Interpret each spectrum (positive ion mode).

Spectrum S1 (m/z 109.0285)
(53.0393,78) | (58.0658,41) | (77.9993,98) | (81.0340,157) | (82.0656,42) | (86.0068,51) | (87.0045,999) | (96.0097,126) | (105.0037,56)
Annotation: Ion formula C6H5O2+; adduct and structure open. Some main peaks are unassigned, so the spectrum may be mixed. RT 0.3 min.

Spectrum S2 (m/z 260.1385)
(53.0395,43) "C4H5+" | (69.0342,51) "C4H5O+" | (74.0970,409) "C4H12N+" | (81.0340,561) "C5H5O+" | (83.0609,999) "C4H7N2+" | (84.0687,98) | (85.0290,152) "C4H5O2+" | (85.0765,257) "C4H9N2+" | (98.9845,993) | (99.0446,53) "C5H7O2+" | (109.0287,773) "C6H5O2+" | (111.0556,271) "C5H7N2O+" | (122.0965,83) "C8H12N+" | (122.1010,48) | (127.0390,320) | (148.0757,177) "C9H10NO+" | (163.0599,122) | (198.9738,51) | (204.1682,52) | (260.1387,316) "C14H18N3O2+ (precursor)"
Annotation: Best ion formula, uncertain: C14H18N3O2+. Estimated probability 0.80. RT 0.9 min.

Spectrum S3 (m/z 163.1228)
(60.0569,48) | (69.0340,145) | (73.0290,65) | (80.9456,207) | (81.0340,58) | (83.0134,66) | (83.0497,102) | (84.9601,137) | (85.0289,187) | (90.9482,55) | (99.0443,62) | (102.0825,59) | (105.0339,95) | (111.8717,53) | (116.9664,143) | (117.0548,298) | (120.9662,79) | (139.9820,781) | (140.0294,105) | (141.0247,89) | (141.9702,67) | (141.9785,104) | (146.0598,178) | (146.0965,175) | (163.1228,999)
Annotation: Best ion formula, uncertain: C10H15N2+. This ion alone may not settle the call. Some main peaks are unassigned, so the spectrum may be mixed. RT 0.9 min.

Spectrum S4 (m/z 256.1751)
(74.0971,146) | (85.1016,48) "C6H13+" | (89.0601,999) "C4H9O2+ (*CCOCCO)" | (91.8870,63) | (99.8985,44) | (103.0303,41) | (104.1071,45) | (119.9678,46) | (127.9149,48) | (133.0859,725) "C6H13O3+ (*CCOCCOCCO)" | (134.0891,51) | (135.0700,40) | (144.9716,48) | (175.1445,43) | (177.1118,88) "C8H17O4+ (*CCOCCOCCOCCO)" | (177.9920,41) | (195.1220,64) "C8H19O5+ (*OCCOCCOCCOCCO)" | (239.1485,690) "C10H23O6+ (NH3 lost)" | (240.1517,207)
Annotation: [M+NH4]+ of C10H22O6, probably pentaethylene glycol, OCCOCCOCCOCCOCCO. Estimated probability 0.88. RT 1.1 min.
Candidates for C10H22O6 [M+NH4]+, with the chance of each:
- 0.88 pentaethylene glycol, OCCOCCOCCOCCOCCO
- 0.12 none of these

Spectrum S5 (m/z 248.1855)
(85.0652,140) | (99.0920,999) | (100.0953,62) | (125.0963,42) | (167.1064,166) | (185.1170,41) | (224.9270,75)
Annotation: Best ion formula, uncertain: C12H26NO4+. A better scan would help confirm this. Some main peaks are unassigned, so the spectrum may be mixed. RT 1.5 min.

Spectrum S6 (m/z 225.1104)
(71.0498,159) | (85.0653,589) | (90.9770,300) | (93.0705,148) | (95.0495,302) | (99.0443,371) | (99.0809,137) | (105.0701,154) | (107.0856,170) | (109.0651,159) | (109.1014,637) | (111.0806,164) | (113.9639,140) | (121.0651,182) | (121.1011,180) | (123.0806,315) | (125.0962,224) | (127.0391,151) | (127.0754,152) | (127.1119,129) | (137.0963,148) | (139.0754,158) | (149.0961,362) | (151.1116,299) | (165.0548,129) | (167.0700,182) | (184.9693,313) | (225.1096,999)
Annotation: Mass differences fit C2H2O3 to 151.1116. By mass alone: 151.1116 C10H15O+, 149.0961 C10H13O+, 137.0963 C9H13O+, 127.1119 C8H15O+, 127.0754 C7H11O2+, 127.0391 C6H7O3+, 125.0962 C8H13O+, 123.0806 C8H11O+, 121.1011 C9H13+, 111.0806 C7H11O+, 109.1014 C8H13+, 107.0856 C8H11+, 105.0701 C8H9+, 99.0809 C6H11O+, 99.0443 C5H7O2+, 85.0653 C5H9O+. No formula scored well. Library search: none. RT 2.0 min.

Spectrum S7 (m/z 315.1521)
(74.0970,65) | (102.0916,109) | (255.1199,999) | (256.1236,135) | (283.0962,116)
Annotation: By mass alone: 102.0916 C5H12NO+. Formula candidates: C18H23N2OS+ (score 0.23, explains 36%). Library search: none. RT 2.2 min.

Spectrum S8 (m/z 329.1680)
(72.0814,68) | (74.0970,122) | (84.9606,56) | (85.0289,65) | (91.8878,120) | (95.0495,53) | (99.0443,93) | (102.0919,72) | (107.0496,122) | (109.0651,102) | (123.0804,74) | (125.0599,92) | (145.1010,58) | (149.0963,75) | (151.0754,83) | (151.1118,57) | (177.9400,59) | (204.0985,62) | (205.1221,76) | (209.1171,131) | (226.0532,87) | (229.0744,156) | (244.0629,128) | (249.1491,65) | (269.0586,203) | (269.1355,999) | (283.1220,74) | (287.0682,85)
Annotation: By mass alone: 151.1118 C10H15O+, 149.0963 C10H13O+, 145.1010 C11H13+, 125.0599 C7H9O2+, 123.0804 C8H11O+, 109.0651 C7H9O+, 107.0496 C7H7O+, 102.0919 C5H12NO+, 99.0443 C5H7O2+, 95.0495 C6H7O+, 85.0289 C4H5O2+. Formula candidates: C19H25N2OS+ (score 0.12, explains 35%). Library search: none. RT 2.5 min.

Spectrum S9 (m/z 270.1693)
(55.0551,112) "C4H7+" | (81.0704,163) "C6H9+" | (82.9454,121) | (93.0703,160) "C7H9+" | (95.0496,148) "C6H7O+" | (95.0859,266) "C7H11+" | (99.0441,143) "C5H7O2+" | (109.0651,194) "C7H9O+" | (111.0806,136) "C7H11O+" | (119.0856,126) "C9H11+" | (123.0807,182) "C8H11O+" | (125.0596,122) "C7H9O2+" | (125.0962,128) "C8H13O+" | (133.1012,120) "C10H13+" | (147.1166,119) "C11H15+" | (149.0960,142) "C10H13O+" | (165.0909,351) "C10H13O2+" | (191.1062,199) "C12H15O2+ (C2H9NO2 lost)" | (209.1169,182) "C12H17O3+ (C2H7NO lost)" | (219.1019,274) | (226.1432,144) "C12H20NO3+ (C2H4O lost)" | (227.1277,126) "C12H19O4+ (C2H5N lost)" | (229.0914,514) | (235.1328,152) "C14H19O3+ (H2O + NH3 lost)" | (237.1115,153) | (247.1026,281) | (249.0617,138) | (249.0909,999)
Annotation: Best ion formula, uncertain: C14H24NO4+. Estimated probability 0.58. RT 3.0 min.

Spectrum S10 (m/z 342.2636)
(58.0659,962) "C3H8N+" | (59.0499,622) "C3H7O+" | (71.0498,90) "C4H7O+" | (74.0971,92) "C4H12N+" | (81.0704,195) "C6H9+" | (95.0859,135) "C7H11+" | (99.0444,129) "C5H7O2+" | (107.0857,91) "C8H11+" | (109.0648,106) "C7H9O+" | (109.1012,119) "C8H13+" | (121.1011,81) "C9H13+" | (123.1167,306) "C9H15+" | (125.0960,115) "C8H13O+" | (140.1433,159) "C9H18N+" | (143.1065,88) "C8H15O2+" | (149.0595,93) "C9H9O2+" | (149.0961,95) "C10H13O+" | (153.0909,121) "C9H13O2+" | (154.1224,122) "C9H16NO+" | (155.1068,133) "C9H15O2+" | (163.0752,113) "C10H11O2+" | (163.1118,83) "C11H15O+" | (167.1429,95) "C11H19O+" | (233.1531,109) | (291.1950,122) | (309.1695,109) | (326.1961,133) | (342.2632,999) "C19H36NO4+ (precursor)"
Annotation: Best ion formula, uncertain: C19H36NO4+. Estimated probability 0.88. RT 3.4 min.

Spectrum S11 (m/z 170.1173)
(55.0550,99) "C4H7+" | (57.0342,85) "C3H5O+" | (67.0549,546) "C5H7+" | (72.0450,99) "C3H6NO+ (C6H10O lost)" | (79.0548,310) "C6H7+ (C3H9NO2 lost)" | (81.0704,117) "C6H9+ (C3H7NO2 lost)" | (83.0860,100) "C6H11+ (C3H5NO2 lost)" | (89.0713,143) | (91.0547,80) "C7H7+ (C2H9NO2 lost)" | (93.0703,408) "C7H9+ (C2H7NO2 lost)" | (95.0858,54) "C7H11+ (C2H5NO2 lost)" | (97.1015,70) "C7H13+ (C2H3NO2 lost)" | (100.1124,920) "C6H14N+ (C3H2O2 lost)" | (107.0858,345) "C8H11+ (CH5NO2 lost)" | (109.0649,90) "C7H9O+ (C2H7NO lost)" | (109.1014,999) "C8H13+ (CH3NO2 lost)" | (111.0805,145) "C7H11O+ (C2H5NO lost)" | (117.0701,75) "C9H9+ (2 H2O + NH3 lost)" | (119.0856,62) | (124.1121,119) "C8H14N+ (CH2O2 lost)" | (125.0961,258) "C8H13O+ (CH3NO lost)" | (135.0803,531) "C9H11O+ (H2O + NH3 lost)" | (136.0834,72) | (137.0957,85) | (148.9769,88) | (152.1068,73) "C9H14NO+ (H2O lost)" | (153.0908,124) "C9H13O2+ (NH3 lost)" | (155.1064,153)
Annotation: Best ion formula, uncertain: C9H16NO2+. Estimated probability 0.87. RT 5.9 min.

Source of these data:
Sample origin: Homo sapiens
Mass spectrometer: Q Exactive
Study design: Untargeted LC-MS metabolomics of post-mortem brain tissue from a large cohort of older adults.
This injection: material: brain tissue
Study: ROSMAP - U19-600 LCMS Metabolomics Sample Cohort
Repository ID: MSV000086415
